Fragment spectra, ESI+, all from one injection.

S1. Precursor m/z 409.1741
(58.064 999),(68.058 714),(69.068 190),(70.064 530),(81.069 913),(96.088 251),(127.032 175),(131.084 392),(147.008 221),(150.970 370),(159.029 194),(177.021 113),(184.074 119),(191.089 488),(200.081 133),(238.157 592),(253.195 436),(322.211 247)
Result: Low-mass fragments fit 70.064 C4H8N+, 58.064 C3H8N+. Observed at 7.4 min.

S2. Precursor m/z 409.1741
(55.054 999) "C4H7+",(56.967 145),(58.960 227),(67.053 761) "C5H7+",(72.081 346) "C4H10N+",(81.069 372) "C6H9+",(82.075 316),(83.085 146) "C6H11+",(95.086 50) "C7H11+",(102.061 413),(105.070 215) "C8H9+",(107.086 212) "C8H11+",(179.038 428)
Result: Ion formula probably C21H26N2NaO5+. Another ion of the same compound would help confirm this. Estimated probability 0.69. Observed at 7.4 min.

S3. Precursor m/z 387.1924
(55.054 38),(57.070 530) "C4H9+",(69.069 25),(71.049 207) "C4H7O+",(77.039 34),(83.048 312) "C5H7O+",(91.054 51) "C7H7+",(105.070 48) "C8H9+",(129.072 66),(147.117 82) "C11H15+",(175.015 999) "C6H8O4P+",(176.016 26),(196.871 28),(221.084 23),(227.050 22),(276.069 25),(300.134 26)
Result: Ion C19H32O6P+, likely [M+H]+ of C19H31O6P; structure open. Estimated probability 0.74. Observed at 7.5 min.
Candidates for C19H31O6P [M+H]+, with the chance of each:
- CC(C)(C)c1ccc(OP2(=O)OCC(CO)(CO)CO2)c(C(C)(C)C)c1 (in silico) 17%
- something else 83%

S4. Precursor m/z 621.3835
(339.164 6),(365.142 6) "C14H22N4NaO6+",(395.186 12),(423.184 137) "C17H28N4NaO7+",(424.186 22),(621.383 999) "C30H54N4NaO8+ precursor"
Result: Ion formula probably C30H54N4NaO8+. Another ion of the same compound would help confirm this. Estimated probability 0.72. Observed at 7.5 min.

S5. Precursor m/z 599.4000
(151.146 23),(161.091 110) "C6H13N2O3+",(214.116 56),(229.120 52),(230.125 24),(246.144 999) "C10H20N3O4+",(247.147 195),(248.153 34),(265.212 39),(277.201 32),(283.224 31),(300.152 28),(317.181 47) "C13H25N4O5+",(354.258 38),(439.316 24),(581.387 25),(599.399 35) "C30H55N4O8+ precursor"
Result: Ion formula probably C30H55N4O8+. Likely class: Carboxylic acids and derivatives. Estimated probability 0.74. Observed at 7.5 min.

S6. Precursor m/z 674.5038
(59.049 666) "C3H7O+",(60.053 142),(87.043 96) "C4H7O2+",(101.095 363) "C6H13O+",(115.073 128),(117.091 999) "C6H13O2+",(118.093 287),(133.083 149),(175.133 484) "C9H19O3+",(233.172 379),(234.176 133),(291.213 145),(507.270 78),(628.154 82),(657.479 207) "C33H69O12+",(658.485 90),(666.418 77),(674.506 291) "C33H72NO12+ precursor"
Result: [M+NH4]+ of C33H68O12; a weak lead is PPG (11), CC(O)COC(C)COC(C)COC(C)COC(C)COC(C)COC(C)COC(C)COC(C)COC(C)COC(C)CO or something close to it. Likely class: Organooxygen compounds. Estimated probability 0.64. Observed at 7.5 min.
Candidates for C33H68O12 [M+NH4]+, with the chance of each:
- PPG (11), CC(O)COC(C)COC(C)COC(C)COC(C)COC(C)COC(C)COC(C)COC(C)COC(C)COC(C)CO 31%
- something else 69%

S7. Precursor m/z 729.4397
(155.104 34) "C7H16NaO2+",(194.155 43),(251.107 58) "C17H15O2+",(369.148 63),(412.257 23),(446.236 27),(459.303 28),(543.241 332) "C25H36N4NaO8+",(544.243 53),(545.250 47) "C26H38N2NaO9+",(615.406 27),(663.917 78),(674.254 36),(682.390 30),(684.826 37),(707.957 77),(715.451 40),(729.438 999) "C37H62N4NaO9+ precursor"
Result: Ion formula probably C37H62N4NaO9+. Estimated probability 0.54. Observed at 7.5 min.

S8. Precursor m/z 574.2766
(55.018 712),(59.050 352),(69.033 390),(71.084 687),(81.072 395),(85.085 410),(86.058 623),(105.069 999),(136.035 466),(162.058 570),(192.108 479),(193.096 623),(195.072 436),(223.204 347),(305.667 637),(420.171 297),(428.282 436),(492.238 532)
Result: Low-mass fragments fit 59.050 C3H7O+, 55.018 C3H3O+. Observed at 7.5 min.

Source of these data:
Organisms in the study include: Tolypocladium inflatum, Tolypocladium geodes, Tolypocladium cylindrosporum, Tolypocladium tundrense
Mass spectrometer: 6545 Q-TOF LC/MS
Preparation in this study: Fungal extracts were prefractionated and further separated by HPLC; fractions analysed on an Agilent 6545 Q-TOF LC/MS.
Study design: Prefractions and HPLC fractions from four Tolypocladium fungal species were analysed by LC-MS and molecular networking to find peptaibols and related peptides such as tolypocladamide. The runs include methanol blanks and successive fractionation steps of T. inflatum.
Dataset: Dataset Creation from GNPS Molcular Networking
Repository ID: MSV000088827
